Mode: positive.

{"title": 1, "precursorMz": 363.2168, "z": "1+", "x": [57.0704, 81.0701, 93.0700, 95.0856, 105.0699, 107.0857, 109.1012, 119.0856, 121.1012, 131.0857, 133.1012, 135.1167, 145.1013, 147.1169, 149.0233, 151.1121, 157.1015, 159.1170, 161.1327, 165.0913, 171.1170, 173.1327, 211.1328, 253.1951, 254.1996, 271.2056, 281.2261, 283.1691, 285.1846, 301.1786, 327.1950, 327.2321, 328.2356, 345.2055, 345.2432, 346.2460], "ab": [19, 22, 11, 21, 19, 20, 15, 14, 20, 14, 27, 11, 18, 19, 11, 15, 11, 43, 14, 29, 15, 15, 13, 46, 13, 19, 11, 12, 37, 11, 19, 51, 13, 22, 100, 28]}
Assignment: Likely formula C21H30O5 ([M+H]+, ion C21H31O5+). A better scan would help confirm this. Elutes at 235 s.
Annotated peaks: m/z 57.0704 C4H9+ | m/z 81.0701 C6H9+ | m/z 93.0700 C7H9+ | m/z 95.0856 C7H11+ | m/z 105.0699 C8H9+ | m/z 107.0857 C8H11+ | m/z 109.1012 C8H13+ | m/z 119.0856 C9H11+ | m/z 121.1012 C9H13+ | m/z 131.0857 C10H11+ | m/z 133.1012 C10H13+ | m/z 135.1167 C10H15+ | m/z 145.1013 C11H13+ | m/z 147.1169 C11H15+ | m/z 149.0233 C8H5O3+ | m/z 151.1121 C10H15O+ | m/z 157.1015 C12H13+ | m/z 159.1170 C12H15+ | m/z 161.1327 C12H17+ | m/z 165.0913 C10H13O2+ | m/z 171.1170 C13H15+ | m/z 173.1327 C13H17+ | m/z 211.1328 C12H19O3+ | m/z 253.1951 C19H25+ | m/z 271.2056 C19H27O+ (C2H4O4 lost) | m/z 283.1691 C19H23O2+ (C2H8O3 lost) | m/z 285.1846 C19H25O2+ (C2H6O3 lost) | m/z 301.1786 C19H25O3+ (C2H6O2 lost) | m/z 327.1950 C21H27O3+ (2 H2O lost) | m/z 345.2055 C21H29O4+ (H2O lost)

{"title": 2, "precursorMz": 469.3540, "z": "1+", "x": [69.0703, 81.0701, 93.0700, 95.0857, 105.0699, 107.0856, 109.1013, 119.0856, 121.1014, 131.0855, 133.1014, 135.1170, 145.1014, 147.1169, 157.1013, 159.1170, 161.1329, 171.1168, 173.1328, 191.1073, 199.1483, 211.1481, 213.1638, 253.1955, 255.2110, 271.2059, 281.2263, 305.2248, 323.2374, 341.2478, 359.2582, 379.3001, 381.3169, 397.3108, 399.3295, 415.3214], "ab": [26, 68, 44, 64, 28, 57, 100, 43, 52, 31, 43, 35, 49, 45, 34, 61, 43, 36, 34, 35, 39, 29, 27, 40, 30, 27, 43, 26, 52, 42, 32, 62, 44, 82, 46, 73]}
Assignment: Likely formula C27H48O6 ([M+H]+, ion C27H49O6+). Likely class: Steroids and steroid derivatives. Elutes at 236 s.
Annotated peaks: m/z 69.0703 C5H9+ | m/z 81.0701 C6H9+ | m/z 93.0700 C7H9+ | m/z 95.0857 C7H11+ | m/z 105.0699 C8H9+ | m/z 107.0856 C8H11+ | m/z 109.1013 C8H13+ | m/z 119.0856 C9H11+ | m/z 121.1014 C9H13+ | m/z 131.0855 C10H11+ | m/z 133.1014 C10H13+ | m/z 135.1170 C10H15+ | m/z 145.1014 C11H13+ | m/z 147.1169 C11H15+ | m/z 157.1013 C12H13+ | m/z 159.1170 C12H15+ | m/z 161.1329 C12H17+ | m/z 171.1168 C13H15+ | m/z 173.1328 C13H17+ | m/z 191.1073 C12H15O2+ | m/z 199.1483 C15H19+ | m/z 211.1481 C16H19+ | m/z 213.1638 C16H21+ | m/z 253.1955 C19H25+ | m/z 255.2110 C19H27+ | m/z 379.3001 C27H39O+ (H10O5 lost) | m/z 397.3108 C27H41O2+ (H8O4 lost) | m/z 415.3214 C27H43O3+ (3 H2O lost)

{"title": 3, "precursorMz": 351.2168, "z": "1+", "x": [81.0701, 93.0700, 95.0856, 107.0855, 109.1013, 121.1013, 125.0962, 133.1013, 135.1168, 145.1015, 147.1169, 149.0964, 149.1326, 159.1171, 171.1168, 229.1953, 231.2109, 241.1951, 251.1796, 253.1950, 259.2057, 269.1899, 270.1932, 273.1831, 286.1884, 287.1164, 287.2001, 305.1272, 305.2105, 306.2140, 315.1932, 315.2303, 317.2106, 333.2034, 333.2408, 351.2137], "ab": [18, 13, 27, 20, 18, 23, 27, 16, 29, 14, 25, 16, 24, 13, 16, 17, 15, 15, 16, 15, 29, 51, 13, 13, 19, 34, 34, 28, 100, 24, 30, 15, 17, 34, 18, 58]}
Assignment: Neutral losses: CH2O2 to 305.2105, CH2O2 + H2O to 287.2001. Formula candidates: C20H31O5+ (67% of fragment height). If right, neutral C20H30O5, [M+H]+. If C20H31O5+: peaks explained: 305.2105 C19H29O3+, 287.2001 C19H27O2+, 273.1831 C18H25O2+, 269.1899 C19H25O+, 259.2057 C18H27O+, 253.1950 C19H25+, 251.1796 C19H23+, 241.1951 C18H25+, 231.2109 C17H27+, 229.1953 C17H25+, 171.1168 C13H15+, 159.1171 C12H15+, 149.1326 C11H17+, 149.0964 C10H13O+, 147.1169 C11H15+, 145.1015 C11H13+, 135.1168 C10H15+, 133.1013 C10H13+, 125.0962 C8H13O+, 121.1013 C9H13+, 109.1013 C8H13+, 107.0855 C8H11+, 95.0856 C7H11+, 93.0700 C7H9+, 81.0701 C6H9+. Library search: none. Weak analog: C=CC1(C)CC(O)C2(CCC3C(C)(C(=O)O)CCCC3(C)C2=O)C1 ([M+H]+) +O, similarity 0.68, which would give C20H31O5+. Elutes at 236 s.

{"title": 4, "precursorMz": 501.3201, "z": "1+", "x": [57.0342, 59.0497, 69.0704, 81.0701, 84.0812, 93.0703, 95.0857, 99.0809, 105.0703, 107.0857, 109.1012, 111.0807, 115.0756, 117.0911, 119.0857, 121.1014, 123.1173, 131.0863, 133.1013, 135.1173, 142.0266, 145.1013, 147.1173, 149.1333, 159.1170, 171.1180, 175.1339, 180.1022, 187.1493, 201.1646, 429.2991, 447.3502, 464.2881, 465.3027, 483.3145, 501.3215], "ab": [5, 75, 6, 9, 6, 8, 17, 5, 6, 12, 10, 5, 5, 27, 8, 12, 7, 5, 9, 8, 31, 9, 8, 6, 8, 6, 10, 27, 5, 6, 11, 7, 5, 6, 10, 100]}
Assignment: Best ion formula, uncertain: C30H45O6+. A better scan would help confirm this. Elutes at 236 s.
Annotated peaks: m/z 57.0342 C3H5O+ | m/z 59.0497 C3H7O+ | m/z 69.0704 C5H9+ | m/z 81.0701 C6H9+ | m/z 93.0703 C7H9+ | m/z 95.0857 C7H11+ | m/z 99.0809 C6H11O+ | m/z 105.0703 C8H9+ | m/z 107.0857 C8H11+ | m/z 109.1012 C8H13+ | m/z 111.0807 C7H11O+ | m/z 115.0756 C6H11O2+ | m/z 117.0911 C6H13O2+ | m/z 119.0857 C9H11+ | m/z 121.1014 C9H13+ | m/z 123.1173 C9H15+ | m/z 131.0863 C10H11+ | m/z 133.1013 C10H13+ | m/z 135.1173 C10H15+ | m/z 142.0266 C6H6O4+• | m/z 145.1013 C11H13+ | m/z 147.1173 C11H15+ | m/z 149.1333 C11H17+ | m/z 159.1170 C12H15+ | m/z 171.1180 C13H15+ | m/z 175.1339 C9H19O3+ | m/z 187.1493 C14H19+ | m/z 201.1646 C15H21+ | m/z 429.2991 C27H41O4+ (C3H4O2 lost) | m/z 465.3027 C30H41O4+ (2 H2O lost) | m/z 501.3215 C30H45O6+ precursor

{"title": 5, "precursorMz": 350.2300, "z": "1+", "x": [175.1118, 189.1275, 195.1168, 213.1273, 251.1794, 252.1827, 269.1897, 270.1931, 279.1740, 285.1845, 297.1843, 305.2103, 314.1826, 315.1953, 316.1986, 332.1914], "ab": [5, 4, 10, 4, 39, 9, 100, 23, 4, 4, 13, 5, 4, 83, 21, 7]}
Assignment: Tentatively CC(C)(O)c1ccc2c(c1)C(O)CC1C(C)(C(=O)O)CCCC21C or a related isomer (C20H28O4, [M+NH4]+). Elutes at 238 s.
Annotated peaks: m/z 175.1118 C12H15O+ | m/z 251.1794 C19H23+ (CH9NO4 lost) | m/z 269.1897 C19H25O+ (CH7NO3 lost) | m/z 285.1845 C19H25O2+ (CH7NO2 lost) | m/z 297.1843 C20H25O2+ (2 H2O + NH3 lost) | m/z 305.2103 C19H29O3+ (CH3NO lost) | m/z 315.1953 C20H27O3+ (H2O + NH3 lost)
Possible structures for C20H28O4 [M+NH4]+ (probability): CC(C)(O)c1ccc2c(c1)C(O)CC1C(C)(C(=O)O)CCCC21C: 28% | CC(CO)c1ccc2c(c1)C(O)CC1C(C)(C(=O)O)CCCC21C: 12% | 1beta,7beta-Dihydroxydehydroabietic acid, CC(C)c1ccc2c(c1)C(O)CC1C(C)(C(=O)O)CCC(O)C21C: 5% | CC(C)(O)c1ccc2c(c1)CCC1C(C)(C(=O)O)CCC(O)C21C: 3% | CC(O)(CO)c1ccc2c(c1)CCC1C(C)(C(=O)O)CCCC21C: 3% | other: 49%

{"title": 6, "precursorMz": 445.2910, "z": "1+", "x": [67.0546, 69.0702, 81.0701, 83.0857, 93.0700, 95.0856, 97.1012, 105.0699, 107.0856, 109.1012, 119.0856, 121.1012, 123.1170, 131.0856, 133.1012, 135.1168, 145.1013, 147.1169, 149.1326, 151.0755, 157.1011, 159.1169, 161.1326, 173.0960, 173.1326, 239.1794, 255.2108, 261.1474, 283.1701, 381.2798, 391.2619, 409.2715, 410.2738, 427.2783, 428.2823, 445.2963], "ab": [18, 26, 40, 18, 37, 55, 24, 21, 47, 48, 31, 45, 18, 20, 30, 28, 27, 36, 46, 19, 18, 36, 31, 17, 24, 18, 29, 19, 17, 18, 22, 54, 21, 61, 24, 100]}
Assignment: Neutral losses: 2 H2O to 409.2715, 3 H2O to 391.2619. Formula candidates: C22H41N2O7+ (100% of fragment height). If right, neutral C22H40N2O7, [M+H]+. If C22H41N2O7+: fragment formulas: 427.2783 C22H39N2O6+, 409.2715 C22H37N2O5+, 391.2619 C22H35N2O4+, 283.1701 C19H23O2+, 255.2108 C19H27+, 239.1794 C18H23+, 173.1326 C13H17+, 173.0960 C12H13O+, 161.1326 C12H17+, 159.1169 C12H15+, 157.1011 C12H13+, 151.0755 C9H11O2+, 149.1326 C11H17+, 147.1169 C11H15+, 145.1013 C11H13+, 135.1168 C10H15+, 133.1012 C10H13+, 131.0856 C10H11+, 123.1170 C9H15+, 121.1012 C9H13+, 119.0856 C9H11+, 109.1012 C8H13+, 107.0856 C8H11+, 105.0699 C8H9+, 97.1012 C7H13+, 95.0856 C7H11+, 93.0700 C7H9+, 83.0857 C6H11+, 81.0701 C6H9+, 69.0702 C5H9+, 67.0546 C5H7+. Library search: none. Elutes at 244 s.

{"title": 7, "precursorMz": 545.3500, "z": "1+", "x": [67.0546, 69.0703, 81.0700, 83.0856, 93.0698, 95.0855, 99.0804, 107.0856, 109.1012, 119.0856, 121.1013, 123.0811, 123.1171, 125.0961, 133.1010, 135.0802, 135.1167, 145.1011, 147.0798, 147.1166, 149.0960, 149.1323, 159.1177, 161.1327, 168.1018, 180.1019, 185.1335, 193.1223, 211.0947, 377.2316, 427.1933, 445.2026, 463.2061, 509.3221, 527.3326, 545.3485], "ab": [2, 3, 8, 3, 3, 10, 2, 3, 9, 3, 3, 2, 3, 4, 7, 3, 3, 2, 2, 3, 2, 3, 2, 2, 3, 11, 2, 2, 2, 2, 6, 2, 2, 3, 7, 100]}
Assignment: Best ion formula, uncertain: C32H49O7+. A better scan would help confirm this. Elutes at 244 s.
Annotated peaks: m/z 67.0546 C5H7+ | m/z 69.0703 C5H9+ | m/z 81.0700 C6H9+ | m/z 83.0856 C6H11+ | m/z 93.0698 C7H9+ | m/z 95.0855 C7H11+ | m/z 99.0804 C6H11O+ | m/z 107.0856 C8H11+ | m/z 109.1012 C8H13+ | m/z 119.0856 C9H11+ | m/z 121.1013 C9H13+ | m/z 123.0811 C8H11O+ | m/z 123.1171 C9H15+ | m/z 125.0961 C8H13O+ | m/z 133.1010 C10H13+ | m/z 135.0802 C9H11O+ | m/z 135.1167 C10H15+ | m/z 145.1011 C11H13+ | m/z 147.0798 C10H11O+ | m/z 147.1166 C11H15+ | m/z 149.0960 C10H13O+ | m/z 149.1323 C11H17+ | m/z 159.1177 C12H15+ | m/z 161.1327 C12H17+ | m/z 185.1335 C14H17+ | m/z 193.1223 C12H17O2+ | m/z 377.2316 C22H33O5+ | m/z 545.3485 C32H49O7+ precursor

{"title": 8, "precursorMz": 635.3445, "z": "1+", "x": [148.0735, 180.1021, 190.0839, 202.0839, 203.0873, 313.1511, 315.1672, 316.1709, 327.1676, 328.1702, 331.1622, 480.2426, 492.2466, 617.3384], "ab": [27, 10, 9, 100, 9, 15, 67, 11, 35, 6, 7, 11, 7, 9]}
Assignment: Best ion formula, uncertain: C33H48N4NaO7+. Elutes at 244 s.
Annotated peaks: m/z 148.0735 C7H11NNaO+ | m/z 180.1021 C10H14NO2+ | m/z 190.0839 C9H13NNaO2+ | m/z 202.0839 C10H13NNaO2+ | m/z 480.2426 C31H32N2O3+•

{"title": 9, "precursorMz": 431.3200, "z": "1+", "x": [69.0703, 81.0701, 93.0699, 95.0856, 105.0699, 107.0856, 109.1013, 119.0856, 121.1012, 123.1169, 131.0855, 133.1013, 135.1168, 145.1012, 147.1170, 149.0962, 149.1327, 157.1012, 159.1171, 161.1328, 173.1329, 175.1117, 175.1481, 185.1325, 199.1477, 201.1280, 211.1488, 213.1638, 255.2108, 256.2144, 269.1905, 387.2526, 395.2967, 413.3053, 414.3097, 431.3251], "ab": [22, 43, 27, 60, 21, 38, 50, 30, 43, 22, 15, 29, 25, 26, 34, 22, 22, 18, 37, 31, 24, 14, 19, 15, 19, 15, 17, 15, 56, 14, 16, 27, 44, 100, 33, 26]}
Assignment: By mass alone: 173.1329 C13H17+, 161.1328 C12H17+, 159.1171 C12H15+, 157.1012 C12H13+, 149.1327 C11H17+, 147.1170 C11H15+, 145.1012 C11H13+, 135.1168 C10H15+, 133.1013 C10H13+, 131.0855 C10H11+, 123.1169 C9H15+, 121.1012 C9H13+, 119.0856 C9H11+, 109.1013 C8H13+, 107.0856 C8H11+, 105.0699 C8H9+, 95.0856 C7H11+, 93.0699 C7H9+, 81.0701 C6H9+, 69.0703 C5H9+. Formula: undetermined. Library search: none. Elutes at 253 s.

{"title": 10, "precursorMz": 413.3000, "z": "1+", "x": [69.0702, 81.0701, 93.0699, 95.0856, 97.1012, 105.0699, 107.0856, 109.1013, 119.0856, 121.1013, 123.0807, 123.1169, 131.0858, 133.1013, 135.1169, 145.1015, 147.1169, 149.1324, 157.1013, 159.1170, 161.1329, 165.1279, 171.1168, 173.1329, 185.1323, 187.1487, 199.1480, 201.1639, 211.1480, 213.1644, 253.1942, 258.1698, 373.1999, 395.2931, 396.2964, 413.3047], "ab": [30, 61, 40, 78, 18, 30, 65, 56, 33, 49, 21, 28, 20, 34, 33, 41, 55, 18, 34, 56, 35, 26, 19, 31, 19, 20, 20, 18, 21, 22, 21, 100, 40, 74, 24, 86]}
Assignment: Formula candidates: C22H41N2O5+ (95% of fragment height). If right, neutral C22H40N2O5, [M+H]+. If C22H41N2O5+: main product ions: 395.2931 C22H39N2O4+, 258.1698 C13H24NO4+, 253.1942 C19H25+, 213.1644 C16H21+, 211.1480 C16H19+, 201.1639 C15H21+, 199.1480 C15H19+, 187.1487 C14H19+, 185.1323 C14H17+, 173.1329 C13H17+, 171.1168 C13H15+, 165.1279 C11H17O+, 161.1329 C12H17+, 159.1170 C12H15+, 157.1013 C12H13+, 149.1324 C11H17+, 147.1169 C11H15+, 145.1015 C11H13+, 135.1169 C10H15+, 133.1013 C10H13+, 131.0858 C10H11+, 123.1169 C9H15+, 123.0807 C8H11O+, 121.1013 C9H13+, 119.0856 C9H11+, 109.1013 C8H13+, 107.0856 C8H11+, 105.0699 C8H9+, 97.1012 C7H13+, 95.0856 C7H11+, 93.0699 C7H9+, 81.0701 C6H9+, 69.0702 C5H9+. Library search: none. Elutes at 255 s.

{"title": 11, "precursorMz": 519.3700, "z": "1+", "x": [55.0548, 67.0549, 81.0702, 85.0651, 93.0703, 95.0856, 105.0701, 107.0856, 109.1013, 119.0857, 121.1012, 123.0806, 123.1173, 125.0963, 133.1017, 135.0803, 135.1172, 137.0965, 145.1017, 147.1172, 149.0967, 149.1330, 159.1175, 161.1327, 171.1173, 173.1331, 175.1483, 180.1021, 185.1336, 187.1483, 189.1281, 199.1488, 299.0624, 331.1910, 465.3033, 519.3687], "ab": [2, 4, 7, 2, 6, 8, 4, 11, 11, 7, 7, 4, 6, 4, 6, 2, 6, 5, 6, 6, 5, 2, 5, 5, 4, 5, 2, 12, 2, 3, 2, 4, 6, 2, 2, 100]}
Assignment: By mass alone: 173.1331 C13H17+, 171.1173 C13H15+, 161.1327 C12H17+, 159.1175 C12H15+, 149.1330 C11H17+, 149.0967 C10H13O+, 147.1172 C11H15+, 145.1017 C11H13+, 135.1172 C10H15+, 133.1017 C10H13+, 123.1173 C9H15+, 121.1012 C9H13+, 119.0857 C9H11+, 109.1013 C8H13+, 107.0856 C8H11+, 105.0701 C8H9+, 95.0856 C7H11+, 93.0703 C7H9+, 81.0702 C6H9+, 67.0549 C5H7+, 55.0548 C4H7+. Formula: undetermined. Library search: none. Elutes at 256 s.

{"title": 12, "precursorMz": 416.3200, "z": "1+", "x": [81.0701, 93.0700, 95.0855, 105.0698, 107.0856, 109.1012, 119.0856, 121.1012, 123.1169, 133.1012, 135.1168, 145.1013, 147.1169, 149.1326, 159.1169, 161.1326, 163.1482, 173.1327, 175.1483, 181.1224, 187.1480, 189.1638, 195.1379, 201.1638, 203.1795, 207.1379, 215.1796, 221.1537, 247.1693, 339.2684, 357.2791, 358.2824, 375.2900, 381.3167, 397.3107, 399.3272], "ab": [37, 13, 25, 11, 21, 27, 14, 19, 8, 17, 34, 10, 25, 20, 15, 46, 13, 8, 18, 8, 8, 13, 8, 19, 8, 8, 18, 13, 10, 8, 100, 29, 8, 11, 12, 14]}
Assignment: By mass alone: 173.1327 C13H17+, 163.1482 C12H19+, 161.1326 C12H17+, 159.1169 C12H15+, 149.1326 C11H17+, 147.1169 C11H15+, 145.1013 C11H13+, 135.1168 C10H15+, 133.1012 C10H13+, 123.1169 C9H15+, 121.1012 C9H13+, 119.0856 C9H11+, 109.1012 C8H13+, 107.0856 C8H11+, 105.0698 C8H9+, 95.0855 C7H11+, 93.0700 C7H9+, 81.0701 C6H9+. Formula: undetermined. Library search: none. Elutes at 262 s.

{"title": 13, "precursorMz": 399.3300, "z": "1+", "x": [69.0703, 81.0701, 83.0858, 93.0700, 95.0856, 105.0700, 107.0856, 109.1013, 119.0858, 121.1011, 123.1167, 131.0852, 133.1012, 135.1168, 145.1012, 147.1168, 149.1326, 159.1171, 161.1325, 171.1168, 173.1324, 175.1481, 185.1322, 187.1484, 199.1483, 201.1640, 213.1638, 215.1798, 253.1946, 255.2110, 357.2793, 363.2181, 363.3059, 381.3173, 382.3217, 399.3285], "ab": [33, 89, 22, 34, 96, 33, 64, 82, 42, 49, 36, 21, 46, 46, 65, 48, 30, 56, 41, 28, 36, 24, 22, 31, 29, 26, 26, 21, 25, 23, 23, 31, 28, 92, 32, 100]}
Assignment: By mass alone: 173.1324 C13H17+, 171.1168 C13H15+, 161.1325 C12H17+, 159.1171 C12H15+, 149.1326 C11H17+, 147.1168 C11H15+, 145.1012 C11H13+, 135.1168 C10H15+, 133.1012 C10H13+, 131.0852 C10H11+, 123.1167 C9H15+, 121.1011 C9H13+, 119.0858 C9H11+, 109.1013 C8H13+, 107.0856 C8H11+, 105.0700 C8H9+, 95.0856 C7H11+, 93.0700 C7H9+, 83.0858 C6H11+, 81.0701 C6H9+, 69.0703 C5H9+. Formula candidates: C24H47O2S+ (96% of fragment height). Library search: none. Elutes at 262 s.

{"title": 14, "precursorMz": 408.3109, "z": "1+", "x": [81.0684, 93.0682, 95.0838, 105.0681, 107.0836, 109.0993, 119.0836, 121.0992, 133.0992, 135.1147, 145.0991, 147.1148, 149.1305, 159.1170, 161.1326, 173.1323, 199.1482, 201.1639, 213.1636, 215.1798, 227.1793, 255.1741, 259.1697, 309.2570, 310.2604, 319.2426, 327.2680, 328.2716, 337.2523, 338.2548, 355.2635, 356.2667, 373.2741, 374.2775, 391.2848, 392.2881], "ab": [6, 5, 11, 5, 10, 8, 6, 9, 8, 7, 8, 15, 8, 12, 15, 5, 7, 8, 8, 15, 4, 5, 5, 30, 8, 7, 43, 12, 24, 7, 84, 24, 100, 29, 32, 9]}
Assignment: [M+NH4]+ of C24H38O4; best candidate, uncertain: 12-Ketolithocholic acid, CC(CCC(=O)O)C1CCC2C3CCC4CC(O)CCC4(C)C3CC(=O)C12C. Likely class: Steroids and steroid derivatives. Elutes at 273 s.
Annotated peaks: m/z 159.1170 C12H15+ | m/z 161.1326 C12H17+ | m/z 173.1323 C13H17+ | m/z 199.1482 C15H19+ | m/z 201.1639 C15H21+ | m/z 213.1636 C16H21+ | m/z 215.1798 C16H23+ | m/z 309.2570 C23H33+ (CH9NO4 lost) | m/z 319.2426 C24H31+ (H11NO4 lost) | m/z 327.2680 C23H35O+ (CH7NO3 lost) | m/z 337.2523 C24H33O+ (H9NO3 lost) | m/z 355.2635 C24H35O2+ (2 H2O + NH3 lost) | m/z 373.2741 C24H37O3+ (H2O + NH3 lost) | m/z 391.2848 C24H39O4+ (NH3 lost)
Possible structures for C24H38O4 [M+NH4]+ (probability): 12-Ketolithocholic acid, CC(CCC(=O)O)C1CCC2C3CCC4CC(O)CCC4(C)C3CC(=O)C12C: 57% | 7beta-Hydroxy-12-oxo-5beta-cholan-24-oic Acid, CC(CCC(=O)O)C1CCC2C3C(O)CC4CCCCC4(C)C3CC(=O)C12C: 7% | 3a,7k-chenodeoxy-cholic-acid, CC(CCC(=O)O)C1CCC2C3C(=O)CC4CC(O)CCC4(C)C3CCC12C: 6% | other: 30%

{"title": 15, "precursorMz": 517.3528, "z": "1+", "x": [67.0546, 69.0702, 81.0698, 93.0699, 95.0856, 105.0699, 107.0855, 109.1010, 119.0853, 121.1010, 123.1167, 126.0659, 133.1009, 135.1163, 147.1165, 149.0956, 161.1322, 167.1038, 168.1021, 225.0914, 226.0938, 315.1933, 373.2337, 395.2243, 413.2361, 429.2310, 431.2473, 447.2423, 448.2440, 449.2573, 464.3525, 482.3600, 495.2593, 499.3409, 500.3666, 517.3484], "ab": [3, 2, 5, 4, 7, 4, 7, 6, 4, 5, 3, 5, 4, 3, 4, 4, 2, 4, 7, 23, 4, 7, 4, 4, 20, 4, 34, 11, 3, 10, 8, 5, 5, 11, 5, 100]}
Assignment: Likely formula C29H50O6 ([M+Na]+, ion C29H50NaO6+). Elutes at 278 s.
Annotated peaks: m/z 67.0546 C5H7+ | m/z 69.0702 C5H9+ | m/z 81.0698 C6H9+ | m/z 93.0699 C7H9+ | m/z 95.0856 C7H11+ | m/z 105.0699 C8H9+ | m/z 107.0855 C8H11+ | m/z 109.1010 C8H13+ | m/z 119.0853 C9H11+ | m/z 121.1010 C9H13+ | m/z 123.1167 C9H15+ | m/z 133.1009 C10H13+ | m/z 135.1163 C10H15+ | m/z 147.1165 C11H15+ | m/z 149.0956 C10H13O+ | m/z 161.1322 C12H17+ | m/z 167.1038 C8H16NaO2+ | m/z 225.0914 C15H13O2+ | m/z 315.1933 C18H28NaO3+ | m/z 373.2337 C21H34NaO4+ | m/z 464.3525 C28H48O5+• | m/z 499.3409 C29H48NaO5+ (H2O lost) | m/z 517.3484 C29H50NaO6+ precursor
Possible structures for C29H50O6 [M+Na]+ (probability): 28-homobrassinolide, CCC(C(C)C)C(O)C(O)C(C)C1CCC2C3COC(=O)C4CC(O)C(O)CC4(C)C3CCC12C: 11% | CC(C(O)C(O)C(C)C(C)(C)C)C1CCC2C3COC(=O)C4CC(O)C(O)CC4(C)C3CCC12C: 5% | other: 84%

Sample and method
Species: Rattus norvegicus
MS platform: Q Exactive
Study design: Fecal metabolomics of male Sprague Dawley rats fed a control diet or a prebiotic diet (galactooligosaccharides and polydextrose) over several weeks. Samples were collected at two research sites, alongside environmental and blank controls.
Material: feces
Data set: ONR RatStudy
